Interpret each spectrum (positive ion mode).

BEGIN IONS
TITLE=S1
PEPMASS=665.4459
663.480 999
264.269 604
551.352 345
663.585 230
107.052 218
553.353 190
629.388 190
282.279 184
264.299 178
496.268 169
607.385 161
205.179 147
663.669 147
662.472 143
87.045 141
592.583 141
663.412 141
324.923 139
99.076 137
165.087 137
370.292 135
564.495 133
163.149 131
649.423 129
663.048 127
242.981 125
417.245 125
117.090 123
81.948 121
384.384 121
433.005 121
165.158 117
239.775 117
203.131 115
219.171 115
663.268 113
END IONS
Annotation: Low-mass fragments fit 163.149 C12H19+, 87.045 C4H7O2+. tR 692 s.

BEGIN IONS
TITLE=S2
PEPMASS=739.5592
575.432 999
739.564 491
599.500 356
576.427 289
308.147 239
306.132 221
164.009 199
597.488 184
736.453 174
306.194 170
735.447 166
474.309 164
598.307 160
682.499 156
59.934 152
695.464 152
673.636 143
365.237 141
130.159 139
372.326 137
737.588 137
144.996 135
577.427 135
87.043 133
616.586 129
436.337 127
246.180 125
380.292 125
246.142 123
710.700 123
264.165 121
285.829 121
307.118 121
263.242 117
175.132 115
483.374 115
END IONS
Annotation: Low-mass fragments fit 130.159 C8H20N+, 87.043 C4H7O2+. tR 690 s.

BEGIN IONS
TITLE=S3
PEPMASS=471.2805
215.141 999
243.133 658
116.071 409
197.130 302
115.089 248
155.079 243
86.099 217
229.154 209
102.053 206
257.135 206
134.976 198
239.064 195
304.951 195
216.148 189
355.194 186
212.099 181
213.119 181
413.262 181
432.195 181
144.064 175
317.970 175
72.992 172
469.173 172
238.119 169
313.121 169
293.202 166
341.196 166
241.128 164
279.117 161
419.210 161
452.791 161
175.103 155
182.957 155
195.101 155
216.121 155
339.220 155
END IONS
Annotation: Best ion formula, uncertain: C22H39N4O7+. The call may need more than this one scan. tR 210 s.
Assigned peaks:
72.992 C2HO3+
116.071 C5H10NO2+
195.101 C11H15O3+
213.119 C5H17N4O5+
229.154 C11H21N2O3+
238.119 C11H16N3O3+
239.064 C10H11N2O5+
243.133 C11H19N2O4+
257.135 C8H21N2O7+
279.117 C10H19N2O7+
293.202 C20H25N2+
413.262 C21H37N2O6+ (CH2N2O lost)

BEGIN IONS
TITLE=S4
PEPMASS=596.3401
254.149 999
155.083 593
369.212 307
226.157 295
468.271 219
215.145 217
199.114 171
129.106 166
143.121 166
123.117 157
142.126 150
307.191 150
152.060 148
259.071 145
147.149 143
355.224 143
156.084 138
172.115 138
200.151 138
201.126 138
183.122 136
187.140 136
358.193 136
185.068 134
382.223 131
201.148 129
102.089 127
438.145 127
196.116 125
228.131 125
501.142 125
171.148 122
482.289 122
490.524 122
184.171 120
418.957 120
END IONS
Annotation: Low-mass fragments fit 147.149 C7H19N2O+, 123.117 C9H15+. tR 198 s.

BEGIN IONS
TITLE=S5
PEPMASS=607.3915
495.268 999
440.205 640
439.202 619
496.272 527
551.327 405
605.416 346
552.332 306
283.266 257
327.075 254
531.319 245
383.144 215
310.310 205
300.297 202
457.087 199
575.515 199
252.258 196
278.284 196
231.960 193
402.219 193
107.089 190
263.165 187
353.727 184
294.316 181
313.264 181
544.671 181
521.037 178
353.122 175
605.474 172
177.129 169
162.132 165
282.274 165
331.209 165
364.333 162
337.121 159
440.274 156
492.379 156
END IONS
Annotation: Best ion formula, uncertain: C38H56O4P+. A better scan would help confirm this. tR 691 s.

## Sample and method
Source given for the study: Homo sapiens
Acquired on: maXis
Preparation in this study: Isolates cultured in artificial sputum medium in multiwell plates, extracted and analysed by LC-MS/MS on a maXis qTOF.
Medium: artificial sputum medium
Material: culture
Title: CF Strains ASM Media
MassIVE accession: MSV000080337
